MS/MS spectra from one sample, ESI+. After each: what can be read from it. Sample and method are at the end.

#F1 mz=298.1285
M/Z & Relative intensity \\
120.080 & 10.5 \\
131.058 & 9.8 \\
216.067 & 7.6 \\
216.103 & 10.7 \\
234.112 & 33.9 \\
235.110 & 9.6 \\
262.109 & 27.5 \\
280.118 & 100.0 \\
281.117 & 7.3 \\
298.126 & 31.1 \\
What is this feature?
Mass differences fit H2O to 280.118, CH2O2 + H2O to 234.112. Fragments: 280.118 C14H18NO5+, 234.112 C13H16NO3+. Best ion formula, uncertain: C14H20NO6+. Eluted at 0.9 min.

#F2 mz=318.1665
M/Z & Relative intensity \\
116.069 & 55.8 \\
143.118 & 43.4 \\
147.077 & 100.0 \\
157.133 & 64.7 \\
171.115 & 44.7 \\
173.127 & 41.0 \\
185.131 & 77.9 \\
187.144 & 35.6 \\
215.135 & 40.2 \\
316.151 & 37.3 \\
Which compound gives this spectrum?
Best ion formula, uncertain: C13H24N3O6+. The call may need more than this one scan. Eluted at 0.9 min.

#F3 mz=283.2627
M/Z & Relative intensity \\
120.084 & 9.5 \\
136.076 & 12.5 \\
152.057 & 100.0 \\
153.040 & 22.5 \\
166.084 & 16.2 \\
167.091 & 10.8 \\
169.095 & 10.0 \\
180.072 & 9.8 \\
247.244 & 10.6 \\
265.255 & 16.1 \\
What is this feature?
Best ion formula, uncertain: C18H35O2+. Much of the strong signal is not assigned to this ion. Eluted at 0.9 min.

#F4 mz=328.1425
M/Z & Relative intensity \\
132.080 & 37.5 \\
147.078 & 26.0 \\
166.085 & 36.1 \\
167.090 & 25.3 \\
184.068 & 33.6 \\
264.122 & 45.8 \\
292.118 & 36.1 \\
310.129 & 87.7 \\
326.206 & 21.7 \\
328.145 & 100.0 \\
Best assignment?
Fragments with one fitting formula: 132.080 C9H10N+. Eluted at 1.0 min.

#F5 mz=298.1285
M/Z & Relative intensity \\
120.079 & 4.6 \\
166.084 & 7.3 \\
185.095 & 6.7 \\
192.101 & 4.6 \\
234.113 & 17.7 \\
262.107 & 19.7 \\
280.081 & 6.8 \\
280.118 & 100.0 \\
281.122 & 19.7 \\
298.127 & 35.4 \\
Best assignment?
Mass differences fit H2O to 280.118, 2 H2O to 262.107, CH2O2 + H2O to 234.113. Best ion formula, uncertain: C14H20NO6+. Eluted at 1.0 min.

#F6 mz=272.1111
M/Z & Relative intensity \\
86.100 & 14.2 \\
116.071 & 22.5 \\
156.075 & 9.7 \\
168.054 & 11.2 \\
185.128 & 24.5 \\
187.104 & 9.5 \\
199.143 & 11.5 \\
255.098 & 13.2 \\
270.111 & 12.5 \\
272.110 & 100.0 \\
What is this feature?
Fragments with one fitting formula: 116.071 C5H10NO2+. Eluted at 1.0 min.

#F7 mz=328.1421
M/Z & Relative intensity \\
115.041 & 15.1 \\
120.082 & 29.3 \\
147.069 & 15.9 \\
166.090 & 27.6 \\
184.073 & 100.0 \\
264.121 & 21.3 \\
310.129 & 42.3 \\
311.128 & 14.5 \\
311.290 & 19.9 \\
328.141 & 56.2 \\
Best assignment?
Mass differences fit C6H10O5 to 166.090. Fragments with one fitting formula: 120.082 C8H10N+. Eluted at 1.0 min.

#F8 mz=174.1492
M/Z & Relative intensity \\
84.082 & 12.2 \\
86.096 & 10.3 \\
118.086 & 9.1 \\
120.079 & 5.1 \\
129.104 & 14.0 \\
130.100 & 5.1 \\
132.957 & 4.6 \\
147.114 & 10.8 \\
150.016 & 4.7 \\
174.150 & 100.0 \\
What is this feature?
Mass differences fit C4H8 to 118.086. C9H20NO2+; most likely C9H19NO2 as [M+H]+. No structure assigned. Eluted at 1.0 min.

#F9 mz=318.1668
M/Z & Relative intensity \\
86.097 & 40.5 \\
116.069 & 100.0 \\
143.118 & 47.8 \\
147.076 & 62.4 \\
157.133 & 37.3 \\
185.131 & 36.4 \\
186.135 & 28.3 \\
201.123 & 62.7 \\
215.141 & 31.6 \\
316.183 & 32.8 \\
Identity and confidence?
Fragments with one fitting formula: 147.076 C5H11N2O3+, 143.118 C7H15N2O+, 86.097 C5H12N+. Eluted at 1.0 min.

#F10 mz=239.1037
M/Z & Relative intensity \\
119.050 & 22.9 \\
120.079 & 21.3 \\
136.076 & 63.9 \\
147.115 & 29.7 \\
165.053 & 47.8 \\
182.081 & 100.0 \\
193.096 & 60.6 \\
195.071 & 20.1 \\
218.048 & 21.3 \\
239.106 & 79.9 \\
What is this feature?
Fragments with one fitting formula: 136.076 C8H10NO+. Eluted at 1.0 min.

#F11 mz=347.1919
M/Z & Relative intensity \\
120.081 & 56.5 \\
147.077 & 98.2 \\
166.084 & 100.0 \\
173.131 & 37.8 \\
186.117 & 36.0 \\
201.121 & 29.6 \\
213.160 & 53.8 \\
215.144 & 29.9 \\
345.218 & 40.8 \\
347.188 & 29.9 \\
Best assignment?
Best ion formula, uncertain: C14H27N4O6+. This scan alone may not settle the call. Eluted at 1.0 min.

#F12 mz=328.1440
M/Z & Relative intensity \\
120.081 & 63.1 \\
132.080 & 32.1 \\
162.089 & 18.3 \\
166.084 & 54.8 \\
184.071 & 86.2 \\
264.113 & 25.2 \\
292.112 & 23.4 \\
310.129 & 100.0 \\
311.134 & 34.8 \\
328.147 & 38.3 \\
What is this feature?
Fragments with one fitting formula: 120.081 C8H10N+. Eluted at 1.0 min.

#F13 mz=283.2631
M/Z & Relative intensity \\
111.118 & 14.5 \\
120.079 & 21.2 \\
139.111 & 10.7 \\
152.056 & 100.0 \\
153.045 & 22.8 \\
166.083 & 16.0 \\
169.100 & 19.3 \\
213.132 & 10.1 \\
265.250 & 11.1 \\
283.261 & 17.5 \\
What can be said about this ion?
Best ion formula, uncertain: C18H35O2+. Much of the strong signal is not assigned to this ion. Eluted at 1.0 min.

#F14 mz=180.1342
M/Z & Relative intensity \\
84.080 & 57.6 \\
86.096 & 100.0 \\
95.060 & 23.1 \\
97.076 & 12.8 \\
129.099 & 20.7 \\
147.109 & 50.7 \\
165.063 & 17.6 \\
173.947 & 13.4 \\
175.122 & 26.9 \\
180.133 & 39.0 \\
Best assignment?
Fragments with one fitting formula: 86.096 C5H12N+, 84.080 C5H10N+. Eluted at 1.0 min.

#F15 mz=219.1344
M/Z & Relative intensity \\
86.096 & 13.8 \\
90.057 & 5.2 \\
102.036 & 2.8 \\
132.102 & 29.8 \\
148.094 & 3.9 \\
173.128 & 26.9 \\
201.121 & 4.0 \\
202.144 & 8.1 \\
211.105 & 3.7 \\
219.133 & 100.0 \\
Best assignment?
C9H19N2O4+; most likely C9H18N2O4 as [M+H]+. No structure assigned. Class: Carboxylic acids and derivatives. This scan alone may not settle the call. Eluted at 1.0 min.
Chance of each structure for C9H18N2O4 [M+H]+: Serylleucine, CC(C)CC(NC(=O)C(N)CO)C(=O)O (10%); CC(C)CC(NC(=O)C(O)CN)C(=O)O (4%); something else (86%)

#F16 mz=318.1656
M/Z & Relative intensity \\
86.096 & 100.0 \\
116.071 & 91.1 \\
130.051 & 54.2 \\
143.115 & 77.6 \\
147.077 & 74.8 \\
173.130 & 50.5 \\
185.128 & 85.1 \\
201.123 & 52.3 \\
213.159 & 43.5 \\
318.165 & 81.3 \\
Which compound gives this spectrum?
Best ion formula, uncertain: C13H24N3O6+. The call may need more than this one scan. Eluted at 1.0 min.
Chance of each structure for C13H23N3O6 [M+H]+: Asp-Ile-Ala, CCC(C)C(NC(=O)C(N)CC(=O)O)C(=O)NC(C)C(=O)O (9%); Leu-Asp-Ala, CC(C)CC(N)C(=O)NC(CC(=O)O)C(=O)NC(C)C(=O)O (5%); Asp-Leu-Ala, CC(C)CC(NC(=O)C(N)CC(=O)O)C(=O)NC(C)C(=O)O (4%); something else (82%)

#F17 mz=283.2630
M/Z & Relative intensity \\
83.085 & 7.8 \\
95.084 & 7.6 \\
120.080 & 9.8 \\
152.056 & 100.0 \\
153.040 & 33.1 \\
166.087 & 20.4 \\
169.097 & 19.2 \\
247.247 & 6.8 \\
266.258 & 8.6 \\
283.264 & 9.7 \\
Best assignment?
Best ion formula, uncertain: C18H35O2+. Much of the strong signal is not assigned to this ion. Eluted at 1.0 min.

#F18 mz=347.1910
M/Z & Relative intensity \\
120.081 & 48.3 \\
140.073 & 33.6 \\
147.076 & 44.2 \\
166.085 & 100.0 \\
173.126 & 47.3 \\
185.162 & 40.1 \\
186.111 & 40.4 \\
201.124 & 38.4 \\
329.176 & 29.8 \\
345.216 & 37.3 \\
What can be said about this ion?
Best ion formula, uncertain: C14H27N4O6+. This scan alone may not settle the call. Eluted at 1.0 min.

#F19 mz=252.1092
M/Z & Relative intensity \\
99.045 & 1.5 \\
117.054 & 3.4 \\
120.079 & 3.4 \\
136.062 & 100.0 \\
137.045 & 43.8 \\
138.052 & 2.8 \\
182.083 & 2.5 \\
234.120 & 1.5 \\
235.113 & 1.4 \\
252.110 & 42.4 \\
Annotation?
[M+H]+ of C10H13N5O3; best candidate, uncertain: Deoxyadenosine, Nc1ncnc2c1ncn2C1CC(O)C(CO)O1. Eluted at 1.0 min.
Chance of each structure for C10H13N5O3 [M+H]+: Deoxyadenosine, Nc1ncnc2c1ncn2C1CC(O)C(CO)O1 (60%); 5'-deoxyadenosine, CC1OC(n2cnc3c(N)ncnc32)C(O)C1O (4%); cordycepin, Nc1ncnc2c1ncn2C1OC(CO)CC1O (4%); something else (32%)

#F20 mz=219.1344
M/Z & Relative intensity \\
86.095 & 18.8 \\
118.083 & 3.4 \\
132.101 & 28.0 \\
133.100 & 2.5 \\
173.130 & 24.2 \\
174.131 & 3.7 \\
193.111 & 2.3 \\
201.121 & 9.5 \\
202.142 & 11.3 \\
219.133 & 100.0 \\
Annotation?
Mass differences fit CH2O2 to 173.130. C9H19N2O4+; most likely C9H18N2O4 as [M+H]+. No structure assigned. Eluted at 1.0 min.

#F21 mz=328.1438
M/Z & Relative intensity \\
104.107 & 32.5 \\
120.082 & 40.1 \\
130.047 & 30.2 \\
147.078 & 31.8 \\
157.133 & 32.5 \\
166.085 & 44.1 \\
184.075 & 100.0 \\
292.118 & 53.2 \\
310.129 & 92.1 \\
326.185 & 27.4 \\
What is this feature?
Fragments with one fitting formula: 104.107 C5H14NO+. Eluted at 1.0 min.

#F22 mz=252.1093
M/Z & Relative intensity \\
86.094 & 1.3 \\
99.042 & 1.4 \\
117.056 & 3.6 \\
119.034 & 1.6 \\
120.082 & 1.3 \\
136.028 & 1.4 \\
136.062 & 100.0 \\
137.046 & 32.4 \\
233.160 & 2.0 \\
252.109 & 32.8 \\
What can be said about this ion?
Peaks explained: 137.046 C5H5N4O+, 136.062 C5H6N5+. [M+H]+ of C10H13N5O3; best candidate, uncertain: Deoxyadenosine, Nc1ncnc2c1ncn2C1CC(O)C(CO)O1. Eluted at 1.1 min.
Chance of each structure for C10H13N5O3 [M+H]+: Deoxyadenosine, Nc1ncnc2c1ncn2C1CC(O)C(CO)O1 (60%); 5'-deoxyadenosine, CC1OC(n2cnc3c(N)ncnc32)C(O)C1O (4%); cordycepin, Nc1ncnc2c1ncn2C1OC(CO)CC1O (4%); something else (32%)

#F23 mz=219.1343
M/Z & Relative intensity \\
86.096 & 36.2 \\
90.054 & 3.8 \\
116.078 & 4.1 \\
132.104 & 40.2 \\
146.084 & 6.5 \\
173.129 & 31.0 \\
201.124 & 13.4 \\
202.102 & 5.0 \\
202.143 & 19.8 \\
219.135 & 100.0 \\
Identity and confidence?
Mass differences fit H2O to 201.124, CH2O2 to 173.129. Composition C9H19N2O4+; not identified further. Class: Carboxylic acids and derivatives. This scan alone may not settle the call. Eluted at 1.1 min.

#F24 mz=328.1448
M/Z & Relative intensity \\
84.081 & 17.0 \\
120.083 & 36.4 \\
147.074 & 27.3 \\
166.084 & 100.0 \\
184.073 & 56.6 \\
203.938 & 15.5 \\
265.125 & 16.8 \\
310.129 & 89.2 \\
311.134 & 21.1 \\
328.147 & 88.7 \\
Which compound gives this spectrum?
Fragments with one fitting formula: 84.081 C5H10N+. Eluted at 1.1 min.

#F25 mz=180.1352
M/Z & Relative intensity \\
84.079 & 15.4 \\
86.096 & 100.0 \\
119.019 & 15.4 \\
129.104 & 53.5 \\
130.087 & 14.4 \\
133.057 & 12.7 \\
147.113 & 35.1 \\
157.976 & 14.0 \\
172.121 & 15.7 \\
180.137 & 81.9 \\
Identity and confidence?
Fragments with one fitting formula: 147.113 C6H15N2O2+, 86.096 C5H12N+. Eluted at 1.1 min.

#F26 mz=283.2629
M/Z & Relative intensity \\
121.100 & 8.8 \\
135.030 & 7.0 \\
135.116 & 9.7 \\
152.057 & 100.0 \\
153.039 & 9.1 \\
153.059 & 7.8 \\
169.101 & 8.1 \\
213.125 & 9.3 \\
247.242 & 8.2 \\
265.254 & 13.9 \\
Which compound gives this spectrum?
Best ion formula, uncertain: C18H35O2+. Much of the strong signal is not assigned to this ion. Eluted at 1.1 min.

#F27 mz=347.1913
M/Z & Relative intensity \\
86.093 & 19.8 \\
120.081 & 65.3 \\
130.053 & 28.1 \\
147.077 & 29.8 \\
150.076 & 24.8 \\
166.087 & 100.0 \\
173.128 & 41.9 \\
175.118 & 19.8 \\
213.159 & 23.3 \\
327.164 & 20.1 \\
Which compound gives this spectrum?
Best ion formula, uncertain: C14H27N4O6+. This scan alone may not settle the call. Eluted at 1.1 min.

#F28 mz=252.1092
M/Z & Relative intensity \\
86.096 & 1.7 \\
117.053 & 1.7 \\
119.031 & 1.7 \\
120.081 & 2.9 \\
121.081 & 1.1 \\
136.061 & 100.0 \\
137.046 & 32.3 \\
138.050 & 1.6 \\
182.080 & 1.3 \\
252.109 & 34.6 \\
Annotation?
Peaks explained: 137.046 C5H5N4O+, 136.061 C5H6N5+. [M+H]+ of C10H13N5O3; best candidate, uncertain: Deoxyadenosine, Nc1ncnc2c1ncn2C1CC(O)C(CO)O1. Eluted at 1.1 min.
Chance of each structure for C10H13N5O3 [M+H]+: Deoxyadenosine, Nc1ncnc2c1ncn2C1CC(O)C(CO)O1 (60%); 5'-deoxyadenosine, CC1OC(n2cnc3c(N)ncnc32)C(O)C1O (4%); cordycepin, Nc1ncnc2c1ncn2C1OC(CO)CC1O (4%); something else (32%)

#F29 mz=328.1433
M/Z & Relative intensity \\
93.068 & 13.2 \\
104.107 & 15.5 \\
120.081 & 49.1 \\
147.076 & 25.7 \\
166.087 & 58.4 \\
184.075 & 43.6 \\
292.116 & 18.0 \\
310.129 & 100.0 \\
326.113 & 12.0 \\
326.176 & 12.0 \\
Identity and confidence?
Fragments with one fitting formula: 147.076 C5H11N2O3+, 120.081 C8H10N+, 104.107 C5H14NO+. Eluted at 1.1 min.

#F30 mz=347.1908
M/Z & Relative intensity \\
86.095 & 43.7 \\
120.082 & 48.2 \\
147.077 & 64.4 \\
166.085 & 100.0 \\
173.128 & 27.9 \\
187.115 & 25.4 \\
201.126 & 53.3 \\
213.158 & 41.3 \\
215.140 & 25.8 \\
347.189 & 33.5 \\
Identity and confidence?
Best ion formula, uncertain: C14H27N4O6+. This scan alone may not settle the call. Eluted at 1.1 min.

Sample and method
Species: Mus musculus
Instrument: maXis
Run details: method: reverse phase C18, ESI positive, maXis Impact HD; time: 2-3 months; material: feces; health: TGFbrko; extract: ethanol-water (9:1); strain: FVB; antibiotics: none; treatment: normal chow diet
Data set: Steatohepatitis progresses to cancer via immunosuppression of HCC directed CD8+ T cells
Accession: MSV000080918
